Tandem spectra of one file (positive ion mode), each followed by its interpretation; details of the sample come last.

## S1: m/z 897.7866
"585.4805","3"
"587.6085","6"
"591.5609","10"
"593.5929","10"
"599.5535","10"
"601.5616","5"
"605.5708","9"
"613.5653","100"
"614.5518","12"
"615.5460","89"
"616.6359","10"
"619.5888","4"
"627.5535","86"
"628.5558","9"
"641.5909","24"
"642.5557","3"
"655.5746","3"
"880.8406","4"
Best ion formula, uncertain: C56H106NaO6+. A better scan would help confirm this. Eluted at 1733 s.

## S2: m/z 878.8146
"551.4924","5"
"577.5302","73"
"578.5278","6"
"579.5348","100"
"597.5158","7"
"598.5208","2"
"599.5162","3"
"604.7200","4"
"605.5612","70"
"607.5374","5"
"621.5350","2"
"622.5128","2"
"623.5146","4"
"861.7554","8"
The ion is C55H108NO6+. A better scan would help confirm this. Eluted at 1734 s.

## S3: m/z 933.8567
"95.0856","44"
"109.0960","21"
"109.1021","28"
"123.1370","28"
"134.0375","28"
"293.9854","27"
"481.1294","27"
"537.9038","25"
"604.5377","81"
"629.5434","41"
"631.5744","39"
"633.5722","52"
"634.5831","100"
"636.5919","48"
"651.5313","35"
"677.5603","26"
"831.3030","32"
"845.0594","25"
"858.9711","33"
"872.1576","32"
Best ion formula, uncertain: C58H113N2O6+. A better scan would help confirm this. Eluted at 1739 s.

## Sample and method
Sample origin: Homo sapiens
MS platform: LTQ Velos ETD
Clinical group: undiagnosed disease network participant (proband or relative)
Method: LC-MS/MS lipidomics positive mode
Material: blood plasma
Title: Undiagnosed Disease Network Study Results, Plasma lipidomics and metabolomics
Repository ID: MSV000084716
